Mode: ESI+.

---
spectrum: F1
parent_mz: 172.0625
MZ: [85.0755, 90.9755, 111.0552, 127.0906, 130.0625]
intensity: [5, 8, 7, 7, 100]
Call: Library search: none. No formula scored well. Fragments with one fitting formula: 111.0552 C5H7N2O+, 85.0755 C4H9N2+. Retention 540 s.

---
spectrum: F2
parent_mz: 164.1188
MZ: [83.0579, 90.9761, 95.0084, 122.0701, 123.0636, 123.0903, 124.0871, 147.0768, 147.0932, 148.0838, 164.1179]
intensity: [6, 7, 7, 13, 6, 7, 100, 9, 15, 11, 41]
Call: Composition C9H14N3+; not identified further. This scan alone may not settle the call. Retention 586 s.
Annotated peaks: 164.1179 = C9H14N3+ (precursor); 124.0871 = C6H10N3+ loss of C3H4; 122.0701 = C6H8N3+ loss of C3H6

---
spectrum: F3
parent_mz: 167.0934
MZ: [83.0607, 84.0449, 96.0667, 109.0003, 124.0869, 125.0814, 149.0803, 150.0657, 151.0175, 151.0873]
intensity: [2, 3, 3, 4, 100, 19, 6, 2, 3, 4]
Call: Likely formula C7H10N4O ([M+H]+, ion C7H11N4O+). Retention 622 s.
Annotated peaks: 125.0814 = C5H9N4+ loss of C2H2O; 124.0869 = C6H10N3+ loss of HNCO
Structure candidates for C7H10N4O [M+H]+, most likely first: 17% (2,6-dimethylpyrimidin-4-yl)urea, Cc1cc(NC(N)=O)nc(C)n1; 83% something else

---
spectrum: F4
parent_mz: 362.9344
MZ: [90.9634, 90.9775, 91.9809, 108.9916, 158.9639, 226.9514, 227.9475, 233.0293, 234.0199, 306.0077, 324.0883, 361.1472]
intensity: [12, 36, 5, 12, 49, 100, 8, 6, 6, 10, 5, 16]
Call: Reads as salt cluster ion (C2H9O10SNa6+). Retention 625 s.

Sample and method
Sample origin: Homo sapiens
Acquired on: maXis impact HD
Preparation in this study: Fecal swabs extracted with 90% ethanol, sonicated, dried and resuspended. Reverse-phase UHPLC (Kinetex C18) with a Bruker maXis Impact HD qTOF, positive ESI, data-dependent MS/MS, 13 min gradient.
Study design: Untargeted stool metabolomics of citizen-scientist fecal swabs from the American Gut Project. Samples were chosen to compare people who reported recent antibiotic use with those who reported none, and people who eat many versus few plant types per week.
Material: stool (fecal swab)
Method: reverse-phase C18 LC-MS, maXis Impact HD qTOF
Extract: 90% ethanol-water
Project: American Gut Phase 1 - Metabolomics
Accession: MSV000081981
